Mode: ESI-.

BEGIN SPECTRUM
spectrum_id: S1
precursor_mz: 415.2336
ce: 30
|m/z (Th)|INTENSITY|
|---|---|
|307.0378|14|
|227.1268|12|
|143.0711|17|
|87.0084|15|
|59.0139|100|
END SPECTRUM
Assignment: The ion is C21H35O8-. This scan alone may not settle the call. (p = 0.96) The spectrum may be mixed. Elutes at 573 s.
Fragment ions: 59.0139 = C2H3O2- | 87.0084 = C3H3O3- | 143.0711 = C7H11O3-

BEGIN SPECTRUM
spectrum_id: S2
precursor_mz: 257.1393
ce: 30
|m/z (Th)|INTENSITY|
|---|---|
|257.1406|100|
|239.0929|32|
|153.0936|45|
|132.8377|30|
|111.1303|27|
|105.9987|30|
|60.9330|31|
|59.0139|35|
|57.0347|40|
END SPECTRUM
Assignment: Best ion formula, uncertain: C13H21O5-. This scan alone may not settle the call. The spectrum may be mixed. Elutes at 573 s.

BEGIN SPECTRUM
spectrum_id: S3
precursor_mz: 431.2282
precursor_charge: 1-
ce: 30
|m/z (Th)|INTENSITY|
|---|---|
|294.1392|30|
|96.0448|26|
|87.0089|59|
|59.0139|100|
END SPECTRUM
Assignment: Best ion formula, uncertain: C21H35O9-. (p = 0.64). Elutes at 573 s.
Fragment ions: 59.0139 = C2H3O2- | 87.0089 = C3H3O3-

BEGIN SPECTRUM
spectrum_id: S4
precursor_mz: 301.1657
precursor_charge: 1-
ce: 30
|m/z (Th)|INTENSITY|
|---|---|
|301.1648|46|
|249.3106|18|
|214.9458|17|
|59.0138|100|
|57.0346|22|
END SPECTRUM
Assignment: Best ion formula, uncertain: C15H25O6-. (p = 0.85) The spectrum may be mixed. Elutes at 573 s.
Fragment ions: 57.0346 = C3H5O- | 59.0138 = C2H3O2- | 301.1648 = C15H25O6- (precursor)

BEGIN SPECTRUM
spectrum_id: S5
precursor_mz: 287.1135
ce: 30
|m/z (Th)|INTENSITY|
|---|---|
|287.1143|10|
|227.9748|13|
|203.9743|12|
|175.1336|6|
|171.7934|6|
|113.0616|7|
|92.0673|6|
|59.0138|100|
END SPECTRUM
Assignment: Best ion formula, uncertain: C13H19O7-. (p = 0.56) The spectrum may be mixed. Elutes at 573 s.
Fragment ions: 59.0138 = C2H3O2- | 113.0616 = C6H9O2- | 287.1143 = C13H19O7- (precursor)

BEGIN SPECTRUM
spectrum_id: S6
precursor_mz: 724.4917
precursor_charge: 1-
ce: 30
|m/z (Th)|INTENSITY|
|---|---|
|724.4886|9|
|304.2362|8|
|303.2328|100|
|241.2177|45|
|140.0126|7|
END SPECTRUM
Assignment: Ion C40H71NO8P-, likely [M-H]- of C40H72NO8P; structure open. (p = 0.79). Elutes at 573 s.
Fragment ions: 140.0126 = C2H7NO4P- | 241.2177 = C15H29O2- | 303.2328 = C20H31O2- | 724.4886 = C40H71NO8P- (precursor)

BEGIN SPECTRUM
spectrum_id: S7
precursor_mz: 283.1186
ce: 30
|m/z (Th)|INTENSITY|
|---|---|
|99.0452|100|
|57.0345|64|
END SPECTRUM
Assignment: Best ion formula, uncertain: C14H19O6-. (p = 0.59) The spectrum may be mixed. Elutes at 573 s.
Fragment ions: 57.0345 = C3H5O- | 99.0452 = C5H7O2-

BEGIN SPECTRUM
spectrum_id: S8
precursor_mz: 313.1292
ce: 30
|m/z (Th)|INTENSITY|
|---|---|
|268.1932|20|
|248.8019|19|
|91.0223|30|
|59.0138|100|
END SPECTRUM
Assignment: Best ion formula, uncertain: C15H21O7-. This scan alone may not settle the call. (p = 0.83) The spectrum may be mixed. Elutes at 573 s.
Fragment ions: 59.0138 = C2H3O2-

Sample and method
Instrument: Thermo Orbitrap ID-X Tribrid
Sample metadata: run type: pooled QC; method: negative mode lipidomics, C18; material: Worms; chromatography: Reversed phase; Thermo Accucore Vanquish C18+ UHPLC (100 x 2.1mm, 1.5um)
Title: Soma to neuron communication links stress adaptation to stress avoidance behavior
